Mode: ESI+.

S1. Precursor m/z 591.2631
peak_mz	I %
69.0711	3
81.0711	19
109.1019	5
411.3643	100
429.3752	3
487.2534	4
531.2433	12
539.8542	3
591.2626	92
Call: Precursor loses C2H4O2 to 531.2433. Small ions: 81.0711 C6H9+. No formula scored well. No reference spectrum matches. It comes off at 378 s.

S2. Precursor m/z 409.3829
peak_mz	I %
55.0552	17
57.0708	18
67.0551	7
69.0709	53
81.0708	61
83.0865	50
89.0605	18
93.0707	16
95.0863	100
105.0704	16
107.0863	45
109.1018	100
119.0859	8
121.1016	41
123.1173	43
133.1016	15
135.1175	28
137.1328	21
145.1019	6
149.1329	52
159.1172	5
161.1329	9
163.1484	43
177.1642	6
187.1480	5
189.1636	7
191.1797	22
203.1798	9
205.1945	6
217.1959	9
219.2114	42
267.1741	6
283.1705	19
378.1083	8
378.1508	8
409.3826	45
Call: The ion is C30H49+. This scan alone may not settle the call. Estimated probability 0.98. It comes off at 379 s.
Peak formulas, by exact mass: 55.0552: C4H7+; 57.0708: C4H9+; 67.0551: C5H7+; 69.0709: C5H9+; 81.0708: C6H9+; 83.0865: C6H11+; 93.0707: C7H9+; 95.0863: C7H11+; 105.0704: C8H9+; 107.0863: C8H11+; 109.1018: C8H13+; 119.0859: C9H11+; 123.1173: C9H15+; 133.1016: C10H13+; 135.1175: C10H15+; 137.1328: C10H17+; 145.1019: C11H13+; 149.1329: C11H17+; 159.1172: C12H15+; 161.1329: C12H17+; 163.1484: C12H19+; 177.1642: C13H21+; 187.1480: C14H19+; 189.1636: C14H21+; 191.1797: C14H23+; 203.1798: C15H23+; 217.1959: C16H25+; 219.2114: C16H27+; 409.3826: C30H49+ precursor

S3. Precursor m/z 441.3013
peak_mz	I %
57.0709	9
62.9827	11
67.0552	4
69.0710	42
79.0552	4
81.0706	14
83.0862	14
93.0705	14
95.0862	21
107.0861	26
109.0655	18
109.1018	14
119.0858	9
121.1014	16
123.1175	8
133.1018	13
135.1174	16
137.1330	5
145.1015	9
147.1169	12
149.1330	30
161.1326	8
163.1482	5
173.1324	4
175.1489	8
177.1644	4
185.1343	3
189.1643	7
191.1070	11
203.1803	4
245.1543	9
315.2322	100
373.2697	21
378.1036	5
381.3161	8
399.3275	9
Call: Likely formula C28H40O4 ([M+H]+, ion C28H41O4+). Estimated probability 0.82. It comes off at 380 s.
Structure candidates for C28H40O4 [M+H]+, most likely first: Jiangxienone, CC(C)C(C)C=CC(C)C1CCC2C(=CC(=O)OC3(C)CCC=CC3=O)C(=O)CCC21C (0.16); something else (0.84)
Peak formulas, by exact mass: 57.0709: C4H9+; 69.0710: C5H9+; 81.0706: C6H9+; 83.0862: C6H11+; 93.0705: C7H9+; 95.0862: C7H11+; 107.0861: C8H11+; 109.0655: C7H9O+; 109.1018: C8H13+; 119.0858: C9H11+; 123.1175: C9H15+; 133.1018: C10H13+; 135.1174: C10H15+; 137.1330: C10H17+; 145.1015: C11H13+; 147.1169: C11H15+; 149.1330: C11H17+; 161.1326: C12H17+; 163.1482: C12H19+; 175.1489: C13H19+; 189.1643: C14H21+; 191.1070: C12H15O2+; 203.1803: C15H23+; 245.1543: C16H21O2+; 315.2322: C21H31O2+

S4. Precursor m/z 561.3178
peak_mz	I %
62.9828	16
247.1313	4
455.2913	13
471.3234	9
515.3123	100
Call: Precursor loses CH2O2 to 515.3123. Candidate ion formulas, none certain: C33H46NaO6+ (score 0.13, explains 85%). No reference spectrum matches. It comes off at 382 s.

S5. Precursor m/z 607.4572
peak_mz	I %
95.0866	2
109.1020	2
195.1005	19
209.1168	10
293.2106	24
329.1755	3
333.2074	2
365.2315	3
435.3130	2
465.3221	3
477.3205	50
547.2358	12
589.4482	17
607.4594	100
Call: Precursor loses H2O to 589.4482. Candidate ion formulas, none certain: C34H64NaO7+ (score 0.09, explains 85%). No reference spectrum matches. It comes off at 384 s.

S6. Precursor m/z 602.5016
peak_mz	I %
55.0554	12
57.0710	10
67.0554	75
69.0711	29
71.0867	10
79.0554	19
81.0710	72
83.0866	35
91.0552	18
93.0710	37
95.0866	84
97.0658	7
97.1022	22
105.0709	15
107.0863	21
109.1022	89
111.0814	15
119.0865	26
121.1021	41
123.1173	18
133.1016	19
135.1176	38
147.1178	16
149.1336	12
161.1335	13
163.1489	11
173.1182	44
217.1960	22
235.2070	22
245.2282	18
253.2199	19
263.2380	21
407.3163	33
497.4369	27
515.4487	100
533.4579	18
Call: Tentative composition C34H68NO7+. Estimated probability 0.69. It comes off at 384 s.
Peak formulas, by exact mass: 55.0554: C4H7+; 57.0710: C4H9+; 67.0554: C5H7+; 69.0711: C5H9+; 71.0867: C5H11+; 79.0554: C6H7+; 81.0710: C6H9+; 83.0866: C6H11+; 91.0552: C7H7+; 93.0710: C7H9+; 95.0866: C7H11+; 97.0658: C6H9O+; 97.1022: C7H13+; 105.0709: C8H9+; 107.0863: C8H11+; 109.1022: C8H13+; 111.0814: C7H11O+; 119.0865: C9H11+; 123.1173: C9H15+; 133.1016: C10H13+; 135.1176: C10H15+; 147.1178: C11H15+; 149.1336: C11H17+; 161.1335: C12H17+; 163.1489: C12H19+; 173.1182: C9H17O3+; 217.1960: C16H25+; 235.2070: C16H27O+; 245.2282: C18H29+; 263.2380: C18H31O+

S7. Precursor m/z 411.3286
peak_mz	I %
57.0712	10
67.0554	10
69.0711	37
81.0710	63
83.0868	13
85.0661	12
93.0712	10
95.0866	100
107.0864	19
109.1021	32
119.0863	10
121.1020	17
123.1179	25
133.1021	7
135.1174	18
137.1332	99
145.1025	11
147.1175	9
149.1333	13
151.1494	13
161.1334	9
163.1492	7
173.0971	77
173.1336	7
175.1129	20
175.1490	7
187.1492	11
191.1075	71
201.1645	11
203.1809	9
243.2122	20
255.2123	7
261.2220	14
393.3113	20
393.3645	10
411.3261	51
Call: The ion is C28H43O2+. Likely class: Steroids and steroid derivatives. This scan alone may not settle the call. Estimated probability 0.93. It comes off at 385 s.
Peak formulas, by exact mass: 67.0554: C5H7+; 69.0711: C5H9+; 81.0710: C6H9+; 83.0868: C6H11+; 85.0661: C5H9O+; 93.0712: C7H9+; 95.0866: C7H11+; 107.0864: C8H11+; 109.1021: C8H13+; 119.0863: C9H11+; 123.1179: C9H15+; 133.1021: C10H13+; 135.1174: C10H15+; 137.1332: C10H17+; 145.1025: C11H13+; 147.1175: C11H15+; 149.1333: C11H17+; 151.1494: C11H19+; 161.1334: C12H17+; 163.1492: C12H19+; 173.0971: C12H13O+; 173.1336: C13H17+; 175.1129: C12H15O+; 175.1490: C13H19+; 187.1492: C14H19+; 191.1075: C12H15O2+; 201.1645: C15H21+; 203.1809: C15H23+; 243.2122: C18H27+; 255.2123: C19H27+; 261.2220: C18H29O+; 411.3261: C28H43O2+ precursor

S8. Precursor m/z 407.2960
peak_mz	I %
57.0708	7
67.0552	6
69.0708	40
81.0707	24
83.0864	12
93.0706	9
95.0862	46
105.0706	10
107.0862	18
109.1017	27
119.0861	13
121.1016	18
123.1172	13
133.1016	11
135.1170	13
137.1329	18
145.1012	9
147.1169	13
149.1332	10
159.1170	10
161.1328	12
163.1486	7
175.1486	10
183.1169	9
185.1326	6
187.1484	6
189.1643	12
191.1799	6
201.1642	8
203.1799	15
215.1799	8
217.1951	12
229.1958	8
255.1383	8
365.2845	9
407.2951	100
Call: Tentative composition C28H39O2+. Estimated probability 0.69. It comes off at 387 s.
Peak formulas, by exact mass: 57.0708: C4H9+; 67.0552: C5H7+; 69.0708: C5H9+; 81.0707: C6H9+; 83.0864: C6H11+; 93.0706: C7H9+; 95.0862: C7H11+; 105.0706: C8H9+; 107.0862: C8H11+; 109.1017: C8H13+; 119.0861: C9H11+; 123.1172: C9H15+; 133.1016: C10H13+; 135.1170: C10H15+; 137.1329: C10H17+; 145.1012: C11H13+; 147.1169: C11H15+; 149.1332: C11H17+; 159.1170: C12H15+; 161.1328: C12H17+; 163.1486: C12H19+; 175.1486: C13H19+; 183.1169: C14H15+; 185.1326: C14H17+; 187.1484: C14H19+; 189.1643: C14H21+; 191.1799: C14H23+; 201.1642: C15H21+; 203.1799: C15H23+; 215.1799: C16H23+; 217.1951: C16H25+; 229.1958: C17H25+; 255.1383: C17H19O2+; 365.2845: C26H37O+ loss of C2H2O; 407.2951: C28H39O2+ precursor

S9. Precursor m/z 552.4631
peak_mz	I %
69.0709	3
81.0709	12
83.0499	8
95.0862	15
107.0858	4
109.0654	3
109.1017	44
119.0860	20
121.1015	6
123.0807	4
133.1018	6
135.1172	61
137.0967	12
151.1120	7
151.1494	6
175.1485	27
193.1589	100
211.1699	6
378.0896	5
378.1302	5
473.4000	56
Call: Likely formula C33H58O5 ([M+NH4]+, ion C33H62NO5+). Estimated probability 0.72. It comes off at 389 s.
Peak formulas, by exact mass: 81.0709: C6H9+; 83.0499: C5H7O+; 95.0862: C7H11+; 107.0858: C8H11+; 109.1017: C8H13+; 119.0860: C9H11+; 133.1018: C10H13+; 135.1172: C10H15+; 137.0967: C9H13O+; 151.1120: C10H15O+; 151.1494: C11H19+; 175.1485: C13H19+; 193.1589: C13H21O+; 211.1699: C13H23O2+; 473.4000: C31H53O3+ loss of C2H9NO2

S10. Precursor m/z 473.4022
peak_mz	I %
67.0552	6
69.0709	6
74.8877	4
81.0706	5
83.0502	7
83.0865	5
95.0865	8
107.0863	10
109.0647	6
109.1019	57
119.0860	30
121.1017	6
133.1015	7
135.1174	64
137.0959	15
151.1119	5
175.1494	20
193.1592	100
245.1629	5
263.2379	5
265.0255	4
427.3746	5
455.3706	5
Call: Small ions: 135.1174 C10H15+, 133.1015 C10H13+, 119.0860 C9H11+, 109.1019 C8H13+, 107.0863 C8H11+, 95.0865 C7H11+, 83.0865 C6H11+, 83.0502 C5H7O+, 81.0706 C6H9+, 69.0709 C5H9+, 67.0552 C5H7+. Candidate ion formulas, none certain: C28H57O3S+ (score 0.27, explains 88%). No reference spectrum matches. It comes off at 390 s.

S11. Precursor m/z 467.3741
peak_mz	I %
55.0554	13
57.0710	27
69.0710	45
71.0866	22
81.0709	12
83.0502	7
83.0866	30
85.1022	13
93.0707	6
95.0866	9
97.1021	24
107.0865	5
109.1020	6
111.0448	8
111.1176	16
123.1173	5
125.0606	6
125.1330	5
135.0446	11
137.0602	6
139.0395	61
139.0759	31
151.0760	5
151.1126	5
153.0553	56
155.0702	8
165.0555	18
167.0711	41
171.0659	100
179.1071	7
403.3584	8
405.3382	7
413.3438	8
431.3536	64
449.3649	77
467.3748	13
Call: Likely formula C28H50O5 ([M+H]+, ion C28H51O5+). Estimated probability 0.82. It comes off at 394 s.
Peak formulas, by exact mass: 55.0554: C4H7+; 57.0710: C4H9+; 69.0710: C5H9+; 71.0866: C5H11+; 81.0709: C6H9+; 83.0502: C5H7O+; 83.0866: C6H11+; 85.1022: C6H13+; 93.0707: C7H9+; 95.0866: C7H11+; 97.1021: C7H13+; 107.0865: C8H11+; 109.1020: C8H13+; 111.0448: C6H7O2+; 111.1176: C8H15+; 123.1173: C9H15+; 125.0606: C7H9O2+; 125.1330: C9H17+; 135.0446: C8H7O2+; 137.0602: C8H9O2+; 139.0395: C7H7O3+; 139.0759: C8H11O2+; 151.0760: C9H11O2+; 151.1126: C10H15O+; 153.0553: C8H9O3+; 155.0702: C8H11O3+; 165.0555: C9H9O3+; 167.0711: C9H11O3+; 171.0659: C8H11O4+; 179.1071: C11H15O2+; 403.3584: C27H47O2+ loss of CH2O2 + H2O; 405.3382: C26H45O3+ loss of C2H6O2; 413.3438: C28H45O2+ loss of 3 H2O; 431.3536: C28H47O3+ loss of 2 H2O; 449.3649: C28H49O4+ loss of H2O; 467.3748: C28H51O5+ precursor

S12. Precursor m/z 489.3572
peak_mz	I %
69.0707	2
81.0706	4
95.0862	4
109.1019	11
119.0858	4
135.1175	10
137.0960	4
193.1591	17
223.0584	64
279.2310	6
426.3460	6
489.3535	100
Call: Small ions: 135.1175 C10H15+, 119.0858 C9H11+, 109.1019 C8H13+, 95.0862 C7H11+, 81.0706 C6H9+. No formula scored well. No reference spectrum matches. It comes off at 394 s.

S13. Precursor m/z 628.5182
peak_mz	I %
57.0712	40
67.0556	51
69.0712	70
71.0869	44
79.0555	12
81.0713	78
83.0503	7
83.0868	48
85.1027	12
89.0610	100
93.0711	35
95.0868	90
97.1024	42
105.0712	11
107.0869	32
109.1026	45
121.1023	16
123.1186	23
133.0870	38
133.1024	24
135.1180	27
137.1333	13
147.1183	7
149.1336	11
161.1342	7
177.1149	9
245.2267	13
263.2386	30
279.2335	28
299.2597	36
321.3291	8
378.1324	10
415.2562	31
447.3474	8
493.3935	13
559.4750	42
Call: Small ions: 149.1336 C11H17+, 147.1183 C11H15+, 137.1333 C10H17+, 135.1180 C10H15+, 133.1024 C10H13+, 133.0870 C6H13O3+, 105.0712 C8H9+, 97.1024 C7H13+, 95.0868 C7H11+, 93.0711 C7H9+, 89.0610 C4H9O2+, 83.0503 C5H7O+. No formula scored well. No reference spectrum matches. It comes off at 404 s.

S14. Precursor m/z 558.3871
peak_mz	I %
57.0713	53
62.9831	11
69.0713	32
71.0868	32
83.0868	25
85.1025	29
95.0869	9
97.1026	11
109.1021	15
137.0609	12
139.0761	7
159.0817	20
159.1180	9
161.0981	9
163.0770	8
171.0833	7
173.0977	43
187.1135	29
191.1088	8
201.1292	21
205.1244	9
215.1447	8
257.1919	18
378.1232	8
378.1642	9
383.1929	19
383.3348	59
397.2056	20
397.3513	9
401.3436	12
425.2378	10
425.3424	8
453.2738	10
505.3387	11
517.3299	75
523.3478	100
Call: Small ions: 159.1180 C12H15+, 137.0609 C8H9O2+, 109.1021 C8H13+. No formula scored well. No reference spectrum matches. It comes off at 404 s.

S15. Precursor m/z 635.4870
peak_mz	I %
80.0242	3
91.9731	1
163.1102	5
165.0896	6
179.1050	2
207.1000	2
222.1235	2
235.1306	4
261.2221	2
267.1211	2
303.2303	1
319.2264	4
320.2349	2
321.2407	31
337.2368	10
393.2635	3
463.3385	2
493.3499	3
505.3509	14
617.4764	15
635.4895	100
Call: Tentative composition C36H68NaO7+. Estimated probability 0.56. It comes off at 413 s.
Peak formulas, by exact mass: 163.1102: C9H16NaO+; 165.0896: C8H14NaO2+; 179.1050: C9H16NaO2+; 207.1000: C10H16NaO3+; 235.1306: C12H20NaO3+; 261.2221: C18H29O+; 267.1211: C12H20NaO5+; 303.2303: C18H32NaO2+; 321.2407: C18H34NaO3+; 393.2635: C21H38NaO5+; 493.3499: C27H50NaO6+; 505.3509: C28H50NaO6+; 617.4764: C36H66NaO6+ loss of H2O; 635.4895: C36H68NaO7+ precursor

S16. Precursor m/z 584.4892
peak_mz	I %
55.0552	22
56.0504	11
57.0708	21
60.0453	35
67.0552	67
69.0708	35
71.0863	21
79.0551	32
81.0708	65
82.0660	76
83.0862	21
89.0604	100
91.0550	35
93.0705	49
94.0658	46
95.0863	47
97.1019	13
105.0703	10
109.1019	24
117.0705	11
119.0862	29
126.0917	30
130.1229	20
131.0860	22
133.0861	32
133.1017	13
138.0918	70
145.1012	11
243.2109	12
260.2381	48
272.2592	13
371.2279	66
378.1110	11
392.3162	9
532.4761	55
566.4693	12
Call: Tentative composition C34H66NO6+. Another ion of the same compound would help confirm this. Estimated probability 0.74. It comes off at 418 s.
Peak formulas, by exact mass: 55.0552: C4H7+; 56.0504: C3H6N+; 57.0708: C4H9+; 60.0453: C2H6NO+; 67.0552: C5H7+; 69.0708: C5H9+; 71.0863: C5H11+; 79.0551: C6H7+; 81.0708: C6H9+; 82.0660: C5H8N+; 83.0862: C6H11+; 91.0550: C7H7+; 93.0705: C7H9+; 94.0658: C6H8N+; 95.0863: C7H11+; 97.1019: C7H13+; 105.0703: C8H9+; 109.1019: C8H13+; 117.0705: C9H9+; 119.0862: C9H11+; 126.0917: C7H12NO+; 130.1229: C7H16NO+; 131.0860: C10H11+; 133.1017: C10H13+; 138.0918: C8H12NO+; 145.1012: C11H13+; 243.2109: C18H27+; 260.2381: C18H30N+; 272.2592: C16H34NO2+

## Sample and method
Organism or sample type: Bruguiera cylindrica
Mass spectrometer: Q Exactive
Study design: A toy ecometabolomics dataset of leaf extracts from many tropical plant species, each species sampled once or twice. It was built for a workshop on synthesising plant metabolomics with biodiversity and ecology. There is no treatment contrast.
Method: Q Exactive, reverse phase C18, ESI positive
Extract: ethyl acetate (100%)
Material: leaves
Dataset: sdiv ecometabolomics toydataset
Keywords: ecometabolomics
Accession: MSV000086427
